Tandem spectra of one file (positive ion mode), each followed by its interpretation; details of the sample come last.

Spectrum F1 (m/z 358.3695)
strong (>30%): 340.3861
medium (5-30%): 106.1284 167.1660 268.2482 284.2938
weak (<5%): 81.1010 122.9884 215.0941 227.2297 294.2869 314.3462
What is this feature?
Best ion formula, uncertain: C22H48NO2+. tR 24.7 min.

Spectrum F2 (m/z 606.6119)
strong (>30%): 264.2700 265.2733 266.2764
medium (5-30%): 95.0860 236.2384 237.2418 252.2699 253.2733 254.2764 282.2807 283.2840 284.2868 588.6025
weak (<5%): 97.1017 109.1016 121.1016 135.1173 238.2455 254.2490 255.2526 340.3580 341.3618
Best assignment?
Best ion formula, uncertain: C40H78NO2+. The selected precursor is its M+2 isotope peak. tR 24.7 min.

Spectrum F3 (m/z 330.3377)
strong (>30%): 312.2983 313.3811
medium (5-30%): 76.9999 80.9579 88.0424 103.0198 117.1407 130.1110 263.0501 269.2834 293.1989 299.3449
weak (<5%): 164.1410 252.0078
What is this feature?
Best ion formula, uncertain: C20H44NO2+. Much of the strong signal is not assigned to this ion. tR 24.7 min.

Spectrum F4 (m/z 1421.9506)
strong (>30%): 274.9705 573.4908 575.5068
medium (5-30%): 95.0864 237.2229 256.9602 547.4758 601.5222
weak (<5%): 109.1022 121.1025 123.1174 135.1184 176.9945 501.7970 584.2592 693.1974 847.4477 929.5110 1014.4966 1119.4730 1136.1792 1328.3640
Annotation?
A weak lead: CL 68:5, C77H140O17P2, [M+Na]+. Another ion of the same compound would help confirm this. Confidence 0.61. tR 24.7 min.
Peaks: m/z 95.0864 C7H11+ | m/z 121.1025 C9H13+ | m/z 237.2229 C16H29O+ | m/z 256.9602 C3H8NaO8P2+ | m/z 274.9705 C3H10NaO9P2+

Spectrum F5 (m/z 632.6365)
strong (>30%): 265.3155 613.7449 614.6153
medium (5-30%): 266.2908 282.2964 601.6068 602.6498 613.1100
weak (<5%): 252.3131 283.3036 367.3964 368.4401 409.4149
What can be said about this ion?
Likely inorganic or metal-containing ion. Confidence 0.80. tR 24.6 min.

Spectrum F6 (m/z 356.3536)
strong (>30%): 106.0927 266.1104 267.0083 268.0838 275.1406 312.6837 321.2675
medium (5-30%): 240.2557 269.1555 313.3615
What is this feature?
Best ion formula, uncertain: C22H46NO2+. Much of the strong signal is not assigned to this ion. tR 24.6 min.

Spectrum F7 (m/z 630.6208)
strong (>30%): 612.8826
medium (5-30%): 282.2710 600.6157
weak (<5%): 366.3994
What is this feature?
Likely inorganic or metal-containing ion. Confidence 0.80. tR 24.6 min.

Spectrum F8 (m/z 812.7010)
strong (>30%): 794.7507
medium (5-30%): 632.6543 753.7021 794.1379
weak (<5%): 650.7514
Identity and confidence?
Best ion formula, uncertain: C48H94NO8+. Much of the strong signal is not assigned to this ion. tR 24.6 min.

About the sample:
Organism or sample type: Homo sapiens
Acquired on: LTQ Orbitrap Velos
Material: cells
Time: 48 h
Strain: HEK293T
Treatment: viral protein orf9c plasmid
Data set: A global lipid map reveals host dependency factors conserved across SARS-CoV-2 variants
